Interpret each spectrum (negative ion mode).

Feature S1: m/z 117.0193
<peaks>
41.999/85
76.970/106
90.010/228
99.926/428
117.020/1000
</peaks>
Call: Ion formula probably C4H5O4-. It comes off at 526 s. Collision energy 30.

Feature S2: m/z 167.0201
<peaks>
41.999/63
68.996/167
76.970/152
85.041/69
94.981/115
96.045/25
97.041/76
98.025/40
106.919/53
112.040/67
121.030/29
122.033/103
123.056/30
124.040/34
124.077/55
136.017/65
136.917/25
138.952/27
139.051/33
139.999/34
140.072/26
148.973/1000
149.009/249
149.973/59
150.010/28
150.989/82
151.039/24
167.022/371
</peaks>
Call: Small ions: 112.040 C5H6NO2-. Formula: undetermined. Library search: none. The spectrum may be mixed. It comes off at 526 s. Collision energy 30.

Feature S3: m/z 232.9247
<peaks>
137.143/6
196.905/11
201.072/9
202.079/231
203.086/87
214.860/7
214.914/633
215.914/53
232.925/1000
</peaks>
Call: Reads as inorganic or metal-containing ion. Estimated probability 0.80. It comes off at 526 s. Collision energy 30.

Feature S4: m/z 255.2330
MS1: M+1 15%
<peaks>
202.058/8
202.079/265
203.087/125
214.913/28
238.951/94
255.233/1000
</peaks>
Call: Ion C16H31O2-, likely [M-H]- of C16H32O2; structure open. It comes off at 526 s. Collision energy 30.

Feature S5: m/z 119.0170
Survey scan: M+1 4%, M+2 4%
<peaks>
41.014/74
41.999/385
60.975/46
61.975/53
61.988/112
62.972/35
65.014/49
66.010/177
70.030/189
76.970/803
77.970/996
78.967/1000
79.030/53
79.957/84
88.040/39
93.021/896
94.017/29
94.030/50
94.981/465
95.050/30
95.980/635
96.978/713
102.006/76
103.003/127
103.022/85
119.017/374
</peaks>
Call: Mass differences fit C3H6 to 76.970. Formula: undetermined. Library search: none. It comes off at 527 s. Collision energy 30.

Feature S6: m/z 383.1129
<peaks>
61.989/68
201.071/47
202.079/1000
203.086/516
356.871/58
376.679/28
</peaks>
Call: Formula candidates: C21H19O7-, score 0.41. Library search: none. It comes off at 527 s. Collision energy 30.

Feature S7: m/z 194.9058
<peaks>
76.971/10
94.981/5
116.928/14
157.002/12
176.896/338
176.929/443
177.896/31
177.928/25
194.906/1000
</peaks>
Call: Reads as inorganic or metal-containing ion. Estimated probability 0.80. It comes off at 527 s. Collision energy 30.

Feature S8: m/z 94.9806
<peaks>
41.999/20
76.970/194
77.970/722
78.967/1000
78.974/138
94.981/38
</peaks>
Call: Reads as inorganic or metal-containing ion. Estimated probability 0.80. It comes off at 527 s. Collision energy 30.

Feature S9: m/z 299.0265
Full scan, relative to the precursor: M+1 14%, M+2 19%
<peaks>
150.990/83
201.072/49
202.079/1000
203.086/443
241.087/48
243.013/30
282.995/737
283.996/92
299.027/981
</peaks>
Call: Formula candidates: C12H10Cl2FN4-, score 0.40. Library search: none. It comes off at 527 s. Collision energy 30.

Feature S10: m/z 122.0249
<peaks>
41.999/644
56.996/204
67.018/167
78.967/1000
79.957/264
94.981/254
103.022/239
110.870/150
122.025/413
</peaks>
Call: Ion C6H4NO2-, likely [M-H]- of C6H5NO2; structure open. It comes off at 528 s. Collision energy 30.

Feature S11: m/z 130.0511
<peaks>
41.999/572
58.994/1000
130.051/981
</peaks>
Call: Composition C5H8NO3-; not identified further. A better scan would help confirm this. It comes off at 528 s. Collision energy 30.

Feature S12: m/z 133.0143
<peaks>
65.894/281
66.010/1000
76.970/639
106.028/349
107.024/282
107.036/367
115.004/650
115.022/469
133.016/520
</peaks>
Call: Composition C4H5O5-; not identified further. It comes off at 528 s. Collision energy 30.

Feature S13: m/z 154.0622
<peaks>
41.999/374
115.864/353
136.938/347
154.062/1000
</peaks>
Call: Composition C6H8N3O2-; not identified further. It comes off at 528 s. Collision energy 30.

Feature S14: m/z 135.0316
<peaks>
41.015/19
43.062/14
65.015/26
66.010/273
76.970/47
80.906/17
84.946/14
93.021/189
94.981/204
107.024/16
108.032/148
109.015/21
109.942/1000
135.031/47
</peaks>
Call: Ion formula probably C5H3N4O-. Much of the strong signal is not assigned to this ion. It comes off at 528 s. Collision energy 30.

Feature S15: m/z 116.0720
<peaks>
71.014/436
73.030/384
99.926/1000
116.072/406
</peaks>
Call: Ion C5H10NO2-, likely [M-H]- of C5H11NO2; structure open. It comes off at 528 s. Collision energy 30.

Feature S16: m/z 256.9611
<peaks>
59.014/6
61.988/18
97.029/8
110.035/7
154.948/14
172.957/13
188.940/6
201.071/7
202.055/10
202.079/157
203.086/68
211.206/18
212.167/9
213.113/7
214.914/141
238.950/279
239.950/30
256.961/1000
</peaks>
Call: Reads as inorganic or metal-containing ion. Estimated probability 0.80. It comes off at 529 s. Collision energy 30.

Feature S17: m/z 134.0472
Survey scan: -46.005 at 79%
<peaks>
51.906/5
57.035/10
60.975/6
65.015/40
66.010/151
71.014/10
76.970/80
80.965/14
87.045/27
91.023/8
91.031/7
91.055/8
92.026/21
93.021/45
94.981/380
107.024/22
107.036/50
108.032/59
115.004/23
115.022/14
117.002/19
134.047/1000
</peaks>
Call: Composition C5H4N5-; not identified further. It comes off at 529 s. Collision energy 30.

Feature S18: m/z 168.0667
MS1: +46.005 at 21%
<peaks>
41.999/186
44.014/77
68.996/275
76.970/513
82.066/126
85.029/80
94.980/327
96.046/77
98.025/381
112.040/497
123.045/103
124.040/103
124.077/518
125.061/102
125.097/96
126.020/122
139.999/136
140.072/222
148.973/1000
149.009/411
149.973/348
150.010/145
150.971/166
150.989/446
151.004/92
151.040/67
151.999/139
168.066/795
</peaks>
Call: Ion formula probably C8H10NO3-. A better scan would help confirm this. It comes off at 529 s. Collision energy 30.

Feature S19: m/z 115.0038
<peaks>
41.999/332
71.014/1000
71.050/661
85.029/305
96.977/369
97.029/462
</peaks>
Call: Composition C4H3O4-; not identified further. The spectrum may be mixed. It comes off at 530 s. Collision energy 30.

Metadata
Mass spectrometer: Thermo Orbitrap Exploris 120
Study design: Untargeted metabolomics of wild-type and CRISPR TIGAR-knockout HT-29 Cl.16E goblet-like colon cells grown in bicarbonate-free DMEM with dialyzed serum. The design compares knockout with wild type, three biological replicates each, to see effects on the pentose phosphate pathway.
Run type: pooled QC
Sample: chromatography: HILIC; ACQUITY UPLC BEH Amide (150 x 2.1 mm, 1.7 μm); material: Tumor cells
Dataset: Comparative Untargeted Metabolomics of TIGAR-Knockout and Control HT29 CL.16E Cells
Repository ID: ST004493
